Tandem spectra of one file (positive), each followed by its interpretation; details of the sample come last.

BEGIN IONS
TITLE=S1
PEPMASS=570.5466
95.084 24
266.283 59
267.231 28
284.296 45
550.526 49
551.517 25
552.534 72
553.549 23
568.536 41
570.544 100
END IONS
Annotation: Ion formula C35H72NO4+; adduct and structure open. A better scan would help confirm this. RT 9.5 min.

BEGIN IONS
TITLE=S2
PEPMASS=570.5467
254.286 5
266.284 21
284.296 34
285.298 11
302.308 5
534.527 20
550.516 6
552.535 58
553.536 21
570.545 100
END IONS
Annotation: Tentatively the lipid Cer 35:0;O3 (C35H71NO4, [M+H]+). (p = 0.51). RT 9.5 min.
Peak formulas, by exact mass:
  m/z 266.284 C18H36N+
  m/z 284.296 C18H38NO+
  m/z 534.527 C35H68NO2+ loss of 2 H2O
  m/z 552.535 C35H70NO3+ loss of H2O
  m/z 570.545 C35H72NO4+ (precursor)

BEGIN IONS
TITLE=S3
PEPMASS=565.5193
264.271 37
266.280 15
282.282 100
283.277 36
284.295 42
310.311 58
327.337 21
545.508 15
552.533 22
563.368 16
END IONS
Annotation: Best ion formula, uncertain: C36H69O4+. A better scan would help confirm this. Much of the strong signal is not assigned to this ion. RT 9.5 min.

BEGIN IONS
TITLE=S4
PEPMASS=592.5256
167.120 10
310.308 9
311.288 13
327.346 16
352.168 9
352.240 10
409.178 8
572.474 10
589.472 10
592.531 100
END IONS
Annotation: Best ion formula, uncertain: C35H71NNaO4+. Another ion of the same compound would help confirm this. RT 9.5 min.

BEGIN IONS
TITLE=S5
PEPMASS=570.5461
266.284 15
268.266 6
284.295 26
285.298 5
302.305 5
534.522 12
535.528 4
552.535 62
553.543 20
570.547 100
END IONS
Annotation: Tentatively the lipid Cer 35:0;O3 (C35H71NO4, [M+H]+). (p = 0.51). RT 9.5 min.
Peak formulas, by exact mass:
  m/z 266.284 C18H36N+
  m/z 284.295 C18H38NO+
  m/z 302.305 C18H40NO2+
  m/z 534.522 C35H68NO2+ loss of 2 H2O
  m/z 552.535 C35H70NO3+ loss of H2O
  m/z 570.547 C35H72NO4+ (precursor)

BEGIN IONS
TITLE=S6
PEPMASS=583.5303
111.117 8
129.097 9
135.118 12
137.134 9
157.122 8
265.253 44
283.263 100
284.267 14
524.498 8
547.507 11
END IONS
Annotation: Ion C36H71O5+, likely [M+H]+ of C36H70O5; structure open. Likely class: Fatty Acyls. (p = 0.74). RT 9.5 min.
Peak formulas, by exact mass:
  m/z 111.117 C8H15+
  m/z 135.118 C10H15+
  m/z 157.122 C9H17O2+
  m/z 265.253 C18H33O+
  m/z 283.263 C18H35O2+
  m/z 547.507 C36H67O3+ loss of 2 H2O

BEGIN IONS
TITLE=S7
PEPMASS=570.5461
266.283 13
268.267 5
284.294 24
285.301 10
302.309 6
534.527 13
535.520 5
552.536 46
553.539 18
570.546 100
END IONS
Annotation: Tentatively the lipid Cer 35:0;O3 (C35H71NO4, [M+H]+). A better scan would help confirm this. (p = 0.69). RT 9.5 min.
Peak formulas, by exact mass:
  m/z 284.294 C18H38NO+
  m/z 534.527 C35H68NO2+ loss of 2 H2O
  m/z 552.536 C35H70NO3+ loss of H2O
  m/z 570.546 C35H72NO4+ (precursor)

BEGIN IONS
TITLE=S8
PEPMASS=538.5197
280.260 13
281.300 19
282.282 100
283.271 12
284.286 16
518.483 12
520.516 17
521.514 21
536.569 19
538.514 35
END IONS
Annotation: Best ion formula, uncertain: C34H68NO3+. RT 9.6 min.

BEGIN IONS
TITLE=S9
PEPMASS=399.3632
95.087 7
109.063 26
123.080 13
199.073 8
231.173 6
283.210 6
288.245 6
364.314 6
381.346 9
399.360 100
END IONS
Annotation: Best ion formula, uncertain: C28H47O+. RT 9.6 min.

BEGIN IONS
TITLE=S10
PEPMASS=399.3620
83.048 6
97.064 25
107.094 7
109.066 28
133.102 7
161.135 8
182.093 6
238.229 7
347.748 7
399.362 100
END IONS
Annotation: Best ion formula, uncertain: C28H47O+. RT 9.6 min.

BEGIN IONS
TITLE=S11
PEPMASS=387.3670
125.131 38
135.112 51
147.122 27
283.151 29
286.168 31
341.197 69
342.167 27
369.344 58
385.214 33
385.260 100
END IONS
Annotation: Best ion formula, uncertain: C24H51OS+. A better scan would help confirm this. RT 9.6 min.

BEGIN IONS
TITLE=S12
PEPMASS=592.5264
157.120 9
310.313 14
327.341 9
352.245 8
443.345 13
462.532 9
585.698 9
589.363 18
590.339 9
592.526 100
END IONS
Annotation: Best ion formula, uncertain: C35H71NNaO4+. Another ion of the same compound would help confirm this. RT 9.6 min.

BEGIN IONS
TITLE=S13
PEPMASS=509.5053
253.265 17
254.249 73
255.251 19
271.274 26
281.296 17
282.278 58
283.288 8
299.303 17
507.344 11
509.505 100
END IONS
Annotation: Best ion formula, uncertain: C32H65N2O2+. A better scan would help confirm this. (p = 0.78). RT 9.6 min.
Peak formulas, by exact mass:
  m/z 253.265 C16H33N2+
  m/z 254.249 C16H32NO+
  m/z 271.274 C16H35N2O+
  m/z 281.296 C18H37N2+
  m/z 509.505 C32H65N2O2+ (precursor)
Ranked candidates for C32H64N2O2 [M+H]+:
  N-[2-(tetradecanoylamino)ethyl]hexadecanamide, CCCCCCCCCCCCCCCC(=O)NCCNC(=O)CCCCCCCCCCCCC (0.09)
  N-[4-(tetradecanoylamino)butyl]tetradecanamide, CCCCCCCCCCCCCC(=O)NCCCCNC(=O)CCCCCCCCCCCCC (0.03)
  other (0.88)

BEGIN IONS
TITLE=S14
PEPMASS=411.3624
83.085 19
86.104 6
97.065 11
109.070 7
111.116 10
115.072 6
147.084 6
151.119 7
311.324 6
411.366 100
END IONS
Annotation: Small ions: 111.116 C8H15+, 83.085 C6H11+. Candidate ion formulas, none certain: C29H47O+, score 0.13. RT 9.6 min.

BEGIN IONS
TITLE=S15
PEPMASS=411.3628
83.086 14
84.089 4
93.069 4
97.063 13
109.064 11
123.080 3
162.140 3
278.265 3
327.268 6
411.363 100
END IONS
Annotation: Best ion formula, uncertain: C29H47O+. RT 9.7 min.

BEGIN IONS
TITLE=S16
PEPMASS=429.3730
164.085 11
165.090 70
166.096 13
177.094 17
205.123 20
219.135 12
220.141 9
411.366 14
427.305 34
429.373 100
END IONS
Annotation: Ion formula C29H49O2+; adduct and structure open. RT 9.7 min.

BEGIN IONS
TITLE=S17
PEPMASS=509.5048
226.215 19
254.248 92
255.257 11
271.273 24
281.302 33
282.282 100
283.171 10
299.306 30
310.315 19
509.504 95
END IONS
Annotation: Best ion formula, uncertain: C32H65N2O2+. RT 9.7 min.

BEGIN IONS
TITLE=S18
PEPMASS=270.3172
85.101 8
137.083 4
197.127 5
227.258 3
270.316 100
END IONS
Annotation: Ion formula C18H40N+; adduct and structure open. A better scan would help confirm this. RT 9.7 min.

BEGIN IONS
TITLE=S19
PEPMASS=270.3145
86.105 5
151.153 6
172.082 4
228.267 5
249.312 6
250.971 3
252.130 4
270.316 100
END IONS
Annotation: Best ion formula, uncertain: C18H40N+. A better scan would help confirm this. RT 9.7 min.

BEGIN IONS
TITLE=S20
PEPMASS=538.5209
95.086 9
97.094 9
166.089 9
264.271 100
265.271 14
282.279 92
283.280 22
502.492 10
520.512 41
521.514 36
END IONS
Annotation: Ion formula C34H68NO3+; adduct and structure open. A better scan would help confirm this. (p = 0.98). RT 9.8 min.
Peak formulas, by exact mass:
  m/z 95.086 C7H11+
  m/z 282.279 C18H36NO+
  m/z 520.512 C34H66NO2+ loss of H2O

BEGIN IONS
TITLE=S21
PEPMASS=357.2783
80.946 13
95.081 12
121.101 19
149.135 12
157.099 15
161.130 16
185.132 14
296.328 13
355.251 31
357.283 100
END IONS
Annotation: Small ions: 121.101 C9H13+. RT 9.8 min.

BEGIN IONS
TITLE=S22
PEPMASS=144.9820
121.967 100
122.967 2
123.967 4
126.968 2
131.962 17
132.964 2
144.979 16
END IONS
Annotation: Reads as inorganic or metal-containing ion. (p = 0.80). RT 9.8 min.

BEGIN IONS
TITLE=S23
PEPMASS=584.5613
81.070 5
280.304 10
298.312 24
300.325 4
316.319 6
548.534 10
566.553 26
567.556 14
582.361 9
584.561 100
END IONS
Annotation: Likely the lipid Cer 36:0;O3 (C36H73NO4, [M+H]+). RT 9.8 min.

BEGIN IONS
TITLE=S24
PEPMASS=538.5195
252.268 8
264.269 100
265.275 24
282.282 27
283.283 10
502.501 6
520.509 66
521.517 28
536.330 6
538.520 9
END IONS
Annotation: Likely the lipid Cer 34:1;O2 (C34H67NO3, [M+H]+). A better scan would help confirm this. (p = 0.83). RT 9.8 min.
Peak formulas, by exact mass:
  m/z 252.268 C17H34N+
  m/z 264.269 C18H34N+
  m/z 502.501 C34H64NO+ loss of 2 H2O
  m/z 520.509 C34H66NO2+ loss of H2O
  m/z 538.520 C34H68NO3+ (precursor)

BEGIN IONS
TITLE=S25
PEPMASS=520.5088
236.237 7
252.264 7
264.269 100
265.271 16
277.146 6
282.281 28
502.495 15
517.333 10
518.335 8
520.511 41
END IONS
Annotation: Ion formula C34H66NO2+; adduct and structure open. Likely class: Sphingolipids. A better scan would help confirm this. (p = 0.97). RT 9.8 min.
Peak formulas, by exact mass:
  m/z 236.237 C16H30N+
  m/z 264.269 C18H34N+
  m/z 520.511 C34H66NO2+ (precursor)

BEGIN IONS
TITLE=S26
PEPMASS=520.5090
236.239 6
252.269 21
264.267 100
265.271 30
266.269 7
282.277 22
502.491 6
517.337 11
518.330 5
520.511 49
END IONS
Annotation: Ion formula C34H66NO2+; adduct and structure open. Likely class: Sphingolipids. A better scan would help confirm this. (p = 0.97). RT 9.9 min.
Peak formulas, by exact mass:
  m/z 252.269 C17H34N+
  m/z 264.267 C18H34N+
  m/z 520.511 C34H66NO2+ (precursor)

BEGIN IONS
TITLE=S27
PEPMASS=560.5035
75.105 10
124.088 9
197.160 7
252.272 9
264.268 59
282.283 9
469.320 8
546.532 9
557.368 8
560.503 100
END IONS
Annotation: Tentatively the lipid Cer 34:1;O2 (C34H67NO3, [M+Na]+). Another ion of the same compound would help confirm this. (p = 0.56). RT 9.9 min.
Peak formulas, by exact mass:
  m/z 264.268 C18H34N+
  m/z 560.503 C34H67NNaO3+ (precursor)

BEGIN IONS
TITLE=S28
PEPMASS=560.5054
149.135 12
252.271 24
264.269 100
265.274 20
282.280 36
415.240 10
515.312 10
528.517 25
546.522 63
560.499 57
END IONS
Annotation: Likely the lipid Cer 36:4;O2 (C36H65NO3, [M+H]+). RT 9.9 min.

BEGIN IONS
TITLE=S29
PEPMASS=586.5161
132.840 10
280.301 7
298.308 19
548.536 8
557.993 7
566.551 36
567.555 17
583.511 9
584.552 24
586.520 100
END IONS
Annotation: Ion formula C36H69NNaO3+; adduct and structure open. Another ion of the same compound would help confirm this. RT 9.9 min.

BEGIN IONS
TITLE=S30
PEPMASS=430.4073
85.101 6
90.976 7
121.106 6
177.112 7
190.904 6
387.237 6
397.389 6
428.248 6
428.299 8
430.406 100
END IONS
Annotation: Best ion formula, uncertain: C29H52NO+. A better scan would help confirm this. RT 9.9 min.

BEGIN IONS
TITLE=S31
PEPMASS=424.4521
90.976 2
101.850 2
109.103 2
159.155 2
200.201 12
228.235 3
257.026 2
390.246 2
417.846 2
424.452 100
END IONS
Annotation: Ion C28H58NO+, likely [M+H]+ of C28H57NO; structure open. RT 9.9 min.

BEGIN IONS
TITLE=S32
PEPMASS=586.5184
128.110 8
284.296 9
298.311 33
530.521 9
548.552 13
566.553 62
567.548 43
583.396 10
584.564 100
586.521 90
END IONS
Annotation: Best ion formula, uncertain: C38H68NO3+. A better scan would help confirm this. Much of the strong signal is not assigned to this ion. RT 9.9 min.

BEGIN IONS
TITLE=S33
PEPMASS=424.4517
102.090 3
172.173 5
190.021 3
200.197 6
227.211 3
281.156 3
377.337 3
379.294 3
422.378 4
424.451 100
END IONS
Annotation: Ion formula C28H58NO+; adduct and structure open. A better scan would help confirm this. RT 9.9 min.

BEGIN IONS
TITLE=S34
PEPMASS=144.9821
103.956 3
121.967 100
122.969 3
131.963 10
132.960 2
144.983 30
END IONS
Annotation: Reads as inorganic or metal-containing ion. (p = 0.80). RT 10.0 min.

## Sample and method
Organism or sample type: Homo sapiens
Instrument: maXis
Study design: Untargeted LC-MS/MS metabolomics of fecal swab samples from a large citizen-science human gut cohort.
Clinical group: healthy
Extract: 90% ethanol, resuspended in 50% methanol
Material: feces
Dataset: AmericanGut3K dataset
MassIVE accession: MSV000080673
